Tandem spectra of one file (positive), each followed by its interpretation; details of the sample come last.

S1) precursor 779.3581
main peaks: 229.154 [C11H21N2O3+],230.113 [C9H16N3O4+],244.129,680.291,681.300,779.357 [C37H52N6NaO11+ (precursor)] | other peaks: 183.145,200.129 [C10H18NO3+],203.101,211.152 [C8H20N4NaO+],215.140 [C13H20NaO+],245.116 [C15H17O3+],336.160 [C21H22NO3+],344.180,411.176,511.232,551.249,610.282
ID: Tentative composition C37H52N6NaO11+. Another ion of the same compound would help confirm this. Confidence 0.76. tR 6.8 min.

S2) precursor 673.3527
main peaks: 545.294,628.329 [C30H47N5NaO8+ loss of CH3NO],673.352 [C31H50N6NaO9+ (precursor)] | other peaks: 116.071 [C5H10NO2+],229.152 [C9H22N2NaO3+],244.131,245.115,266.111,267.134,334.170,402.238,448.240,462.227 [C28H32NO5+],463.223,546.295,629.333,656.329,657.331 [C31H48N5NaO9+•]
ID: C31H50N6NaO9+; most likely C31H50N6O9 as [M+Na]+. No structure assigned. Confidence 0.74. tR 6.9 min.

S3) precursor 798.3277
main peaks: 459.184,460.189,574.209,798.329 [C35H49N7NaO13+ (precursor)] | other peaks: 187.105 [C6H16N2NaO3+],229.155,230.111,244.130,362.135,372.157,411.178,441.167,461.185,556.196,575.214,711.298,780.314 [C35H47N7NaO12+ loss of H2O],781.334
ID: C35H49N7NaO13+; most likely C35H49N7O13 as [M+Na]+. No structure assigned. Another ion of the same compound would help confirm this. Confidence 0.84. tR 7.0 min.

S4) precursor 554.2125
main peaks: 119.048 [C8H7O+],136.073,197.127 [C10H17N2O2+],199.106 [C9H15N2O3+],227.112,241.092 [C9H21O3S2+],245.112 [C11H21N2S2+],246.116,282.110 [C17H16NO3+] | other peaks: 155.085 [C12H11+],173.127 [C8H17N2O2+],184.082,217.085 [C13H13O3+],229.153 [C11H21N2O3+],231.149 [C14H19N2O+],244.093 [C10H18N3S2+],244.130,281.093 [C13H17N2O3S+]
ID: Tentative composition C29H36N3O4S2+. Confidence 0.58. tR 7.1 min.
Ranked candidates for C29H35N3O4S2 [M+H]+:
CC(C)(C)OC(=O)CC1CCC(c2ccc(C(=O)Nc3nnc(CS(=O)Cc4ccccc4)s3)cc2)CC1, p=10%
none of these, p=90%

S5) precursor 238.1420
main peaks: 109.065 [C7H9O+],136.112 [C9H14N+],148.077,178.122 [C11H16NO+ loss of C2H4O2],179.128,238.144 [C13H20NO3+ (precursor)] | other peaks: 107.048,107.063,119.062,120.079,121.051,121.091,124.116,135.106,137.093,150.083,150.124,171.073
ID: C13H20NO3+; most likely C13H19NO3 as [M+H]+. No structure assigned. This scan alone may not settle the call. Confidence 0.83. tR 7.2 min.

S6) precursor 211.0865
main peaks: 114.094,167.061 [C11H7N2+ loss of C2H4O],169.076 [C11H9N2+ loss of C2H2O],193.076 [C13H9N2+ loss of H2O],194.080,211.086 [C13H11N2O+ (precursor)] | other peaks: 95.091,98.064,108.081,138.125,154.073,155.158,168.066,170.080,181.096,184.039,185.066,192.071
ID: [M+H]+ of C13H10N2O; best candidate, uncertain: 1-acetyl beta carboline, CC(=O)c1nccc2c1[nH]c1ccccc12. This scan alone may not settle the call. Confidence 0.68. tR 7.3 min.
Ranked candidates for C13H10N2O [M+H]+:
1-acetyl beta carboline, CC(=O)c1nccc2c1[nH]c1ccccc12, p=68%
1-(3H-benzo[e]benzimidazol-2-yl)ethanone, CC(=O)c1nc2c(ccc3ccccc32)[nH]1, p=4%
none of these, p=28%

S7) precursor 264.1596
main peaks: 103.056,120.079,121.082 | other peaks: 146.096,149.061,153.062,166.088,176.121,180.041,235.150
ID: The ion is C15H22NO3+. This scan alone may not settle the call. tR 7.6 min.

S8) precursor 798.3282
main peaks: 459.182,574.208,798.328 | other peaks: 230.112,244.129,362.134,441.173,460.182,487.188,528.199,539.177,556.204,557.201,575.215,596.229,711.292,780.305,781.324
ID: C35H49N7NaO13+; most likely C35H49N7O13 as [M+Na]+. No structure assigned. Class: Polypeptides. Another ion of the same compound would help confirm this. Confidence 0.88. tR 7.7 min.

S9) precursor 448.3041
main peaks: 175.110 [C12H15O+],215.142 [C15H19O+],229.159 [C16H21O+],319.242 [C24H31+],337.252 [C24H33O+],338.257,355.262 [C24H35O2+ loss of C2H7NO3],356.265 | other peaks: 105.068 [C8H9+],147.115,157.105,159.118,173.092,201.161,227.140,243.178,271.208,430.284
ID: Tentative composition C26H42NO5+. Another ion of the same compound would help confirm this. Confidence 0.83. tR 7.7 min.

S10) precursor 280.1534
main peaks: 120.080 [C8H10N+],121.084,166.083 | other peaks: 101.062,103.054 [C8H7+],130.069,149.058,179.079,180.043,202.058
ID: The ion is C15H22NO4+. This scan alone may not settle the call. Confidence 0.93. tR 7.7 min.

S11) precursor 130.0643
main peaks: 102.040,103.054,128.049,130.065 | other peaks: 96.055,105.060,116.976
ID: The ion is C9H8N+. This scan alone may not settle the call. tR 7.8 min.

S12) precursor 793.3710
main peaks: 136.077,159.081,187.074 [C12H11O2+],203.102 [C8H15N2O4+],204.105,225.125 [C14H15N3+•],244.128 [C10H18N3O4+],366.165,383.191,411.188,412.193,437.184,459.199,574.202,574.251,791.376 | other peaks: 340.147,546.251
ID: Tentative composition C35H53N8O13+. Confidence 0.74. tR 7.8 min.

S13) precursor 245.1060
main peaks: 124.085,217.088 [C16H11N+•],218.095 [C16H12N+ loss of HCN],219.100,243.091,245.107 [C17H13N2+ (precursor)] | other peaks: 117.054,128.045,132.077,134.994,154.068,168.078,172.115,189.073,204.089
ID: The ion is C17H13N2+. This scan alone may not settle the call. Confidence 0.92. tR 8.0 min.

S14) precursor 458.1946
main peaks: 183.146,202.051,229.153 [C11H21N2O3+] | other peaks: 140.066,146.022,154.050 [C7H8NO3+],156.077 [C6H10N3O2+],170.060,199.105,207.075 [C10H11N2O3+],228.019,230.162,270.150,285.077,312.122,344.161,356.157,432.091
ID: Tentative composition C20H32N3O7S+. Confidence 0.60. tR 8.1 min.

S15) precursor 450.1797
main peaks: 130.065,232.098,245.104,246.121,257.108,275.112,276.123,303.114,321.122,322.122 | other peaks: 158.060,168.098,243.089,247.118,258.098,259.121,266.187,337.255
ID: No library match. No formula scored well. Fragments with one fitting formula: 130.065 C9H8N+. Commonly read as 130.065 (indole methylene), though other structures fit. tR 8.3 min.

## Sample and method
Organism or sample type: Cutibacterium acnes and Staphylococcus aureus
Instrument: maXis
Strain: KPA171202 and JE2
Treatment: coculture
Material: culture supernatant XAD16 extract
Setting: anaerobic culture
Medium: BHI liquid medium
Method: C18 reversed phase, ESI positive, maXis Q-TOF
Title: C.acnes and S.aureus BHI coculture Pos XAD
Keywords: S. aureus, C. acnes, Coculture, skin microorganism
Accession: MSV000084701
